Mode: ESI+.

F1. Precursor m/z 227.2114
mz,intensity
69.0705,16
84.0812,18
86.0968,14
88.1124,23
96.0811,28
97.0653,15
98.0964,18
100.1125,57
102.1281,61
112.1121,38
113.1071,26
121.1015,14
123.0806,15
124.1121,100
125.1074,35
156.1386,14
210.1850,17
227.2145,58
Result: Tentative formulas, best first: C13H27N2O+ (100% of fragment height). Top candidate: [M+H]+ of C13H26N2O. Assuming C13H27N2O+: fragment formulas: 210.1850 C13H24NO+, 156.1386 C9H18NO+, 125.1074 C7H13N2+, 124.1121 C8H14N+, 123.0806 C8H11O+, 121.1015 C9H13+, 113.1071 C6H13N2+, 112.1121 C7H14N+, 102.1281 C6H16N+, 100.1125 C6H14N+, 98.0964 C6H12N+, 97.0653 C6H9O+, 96.0811 C6H10N+, 88.1124 C5H14N+, 86.0968 C5H12N+, 84.0812 C5H10N+, 69.0705 C5H9+. The spectrum may be mixed. Observed at 69 s. Collision energy 40.

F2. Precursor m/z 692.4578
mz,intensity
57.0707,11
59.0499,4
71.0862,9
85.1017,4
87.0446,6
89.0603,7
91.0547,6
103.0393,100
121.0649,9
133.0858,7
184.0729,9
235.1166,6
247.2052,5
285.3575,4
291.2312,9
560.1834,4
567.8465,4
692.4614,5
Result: [M+NH4]+ of C35H62O12; a weak lead is CCCCCCCCCc1ccc(OCCOCCOCCOCCOCCOCCOCCOCCOCCOCC(=O)O)cc1 or something close to it. Confidence 0.52. Observed at 71 s. Collision energy 40.
Structure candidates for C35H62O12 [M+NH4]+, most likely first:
- CCCCCCCCCc1ccc(OCCOCCOCCOCCOCCOCCOCCOCCOCCOCC(=O)O)cc1, p=0.42
- CCC(C)CCC(CC)c1ccc(OCCOCCOCCOCCOCCOCCOCCOCCOCCOCC(=O)O)cc1, p=0.06
- none of these, p=0.52
Peak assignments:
- m/z 692.4614 precursor
- m/z 291.2312 C19H31O2+
- m/z 247.2052 C17H27O+
- m/z 133.0858 C6H13O3+
- m/z 121.0649 C8H9O+
- m/z 103.0393 C4H7O3+
- m/z 91.0547 C7H7+
- m/z 89.0603 C4H9O2+
- m/z 87.0446 C4H7O2+
- m/z 71.0862 C5H11+
- m/z 59.0499 C3H7O+
- m/z 57.0707 C4H9+

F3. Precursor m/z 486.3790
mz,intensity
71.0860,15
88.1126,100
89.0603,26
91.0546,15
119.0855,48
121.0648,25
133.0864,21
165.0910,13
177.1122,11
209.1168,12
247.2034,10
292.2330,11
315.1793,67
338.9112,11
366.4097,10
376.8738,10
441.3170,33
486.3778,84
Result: Tentative composition C27H52NO6+. Confidence 0.70. Observed at 70 s. Collision energy 40.
Peak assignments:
- m/z 486.3778 precursor
- m/z 209.1168 C12H17O3+
- m/z 165.0910 C10H13O2+
- m/z 121.0648 C8H9O+
- m/z 119.0855 C9H11+
- m/z 91.0546 C7H7+
- m/z 71.0860 C5H11+

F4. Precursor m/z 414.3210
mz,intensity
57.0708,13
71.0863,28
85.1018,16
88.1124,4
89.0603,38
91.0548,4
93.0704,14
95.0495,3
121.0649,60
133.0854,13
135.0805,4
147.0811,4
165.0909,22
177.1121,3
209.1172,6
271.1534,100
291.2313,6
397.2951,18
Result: Ion C23H44NO5+, likely [M+NH4]+ of C23H40O5; structure open. Confidence 0.98. Observed at 70 s. Collision energy 40.
Structure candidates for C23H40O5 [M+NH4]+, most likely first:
- CCCCCCC(C)(C)c1ccc(OCCOCCOCCOCCO)cc1, p=0.30
- none of these, p=0.70
Peak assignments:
- m/z 397.2951 C23H41O5+ (loss of NH3)
- m/z 271.1534 C14H23O5+ (loss of C9H21N)
- m/z 209.1172 C12H17O3+
- m/z 165.0909 C10H13O2+
- m/z 121.0649 C8H9O+
- m/z 93.0704 C7H9+
- m/z 91.0548 C7H7+
- m/z 85.1018 C6H13+
- m/z 71.0863 C5H11+
- m/z 57.0708 C4H9+

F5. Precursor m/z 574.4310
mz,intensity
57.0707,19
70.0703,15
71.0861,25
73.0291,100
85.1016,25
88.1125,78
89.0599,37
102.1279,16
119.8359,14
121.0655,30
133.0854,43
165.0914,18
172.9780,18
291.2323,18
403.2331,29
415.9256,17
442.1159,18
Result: Tentative composition C31H60NO8+. Confidence 0.82. Observed at 69 s. Collision energy 40.
Peak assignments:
- m/z 403.2331 C20H35O8+ (loss of C11H25N)
- m/z 291.2323 C19H31O2+
- m/z 165.0914 C10H13O2+
- m/z 121.0655 C8H9O+
- m/z 85.1016 C6H13+
- m/z 73.0291 C3H5O2+
- m/z 71.0861 C5H11+
- m/z 57.0707 C4H9+

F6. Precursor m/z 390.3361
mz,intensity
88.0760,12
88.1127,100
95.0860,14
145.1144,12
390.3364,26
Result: Tentative composition C25H44NO2+. Confidence 0.83. Observed at 68 s. Collision energy 40.
Peak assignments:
- m/z 390.3364 precursor
- m/z 95.0860 C7H11+
- m/z 88.1127 C5H14N+
- m/z 88.0760 C4H10NO+

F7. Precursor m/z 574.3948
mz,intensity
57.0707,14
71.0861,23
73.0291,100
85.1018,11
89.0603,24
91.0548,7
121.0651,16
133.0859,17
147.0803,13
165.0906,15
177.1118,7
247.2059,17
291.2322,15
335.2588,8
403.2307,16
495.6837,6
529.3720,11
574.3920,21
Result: [M+NH4]+ of C30H52O9; a weak lead is CCCCCCCCCc1ccc(OCCOCCOCCOCCOCCOCCOCCC(=O)O)cc1 or something close to it. Confidence 0.52. Observed at 71 s. Collision energy 40.
Structure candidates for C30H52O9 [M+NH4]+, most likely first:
- CCCCCCCCCc1ccc(OCCOCCOCCOCCOCCOCCOCCC(=O)O)cc1, p=0.21
- CCCCCCCCCc1ccc(OCCOCCOCCOCCOCCOCCOCCOC=O)cc1 (in silico), p=0.05
- none of these, p=0.74
Peak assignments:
- m/z 574.3920 precursor
- m/z 335.2588 C21H35O3+
- m/z 291.2322 C19H31O2+
- m/z 247.2059 C17H27O+
- m/z 177.1118 C8H17O4+
- m/z 165.0906 C10H13O2+
- m/z 147.0803 C10H11O+
- m/z 133.0859 C6H13O3+
- m/z 121.0651 C8H9O+
- m/z 91.0548 C7H7+
- m/z 89.0603 C4H9O2+
- m/z 85.1018 C6H13+
- m/z 73.0291 C3H5O2+
- m/z 71.0861 C5H11+
- m/z 57.0707 C4H9+

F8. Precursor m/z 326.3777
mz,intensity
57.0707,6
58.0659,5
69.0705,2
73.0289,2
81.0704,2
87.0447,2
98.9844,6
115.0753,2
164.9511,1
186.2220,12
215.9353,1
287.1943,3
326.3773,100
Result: Likely Didecyl-dimethylammonium, CCCCCCCCCC[N+](C)(C)CCCCCCCCCC or a close isomer (C22H48N, [M]+). Confidence 0.88. Observed at 71 s. Collision energy 40.
Structure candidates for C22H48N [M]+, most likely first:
- Didecyl-dimethylammonium, CCCCCCCCCC[N+](C)(C)CCCCCCCCCC, p=0.88
- none of these, p=0.12
Peak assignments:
- m/z 326.3773 precursor
- m/z 186.2220 C12H28N+ (loss of C10H20)
- m/z 69.0705 C5H9+
- m/z 58.0659 C3H8N+
- m/z 57.0707 C4H9+

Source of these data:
Source: Mus musculus
Mass spectrometer: Thermo Q Exactive Plus Orbitrap
This injection: method: positive ion mode, reversed phase C18; material: heart; time: 2 weeks post-surgery; genotype: Fgf21 floxed control (wild type); treatment: transverse aortic constriction; sample source: Heart
Dataset: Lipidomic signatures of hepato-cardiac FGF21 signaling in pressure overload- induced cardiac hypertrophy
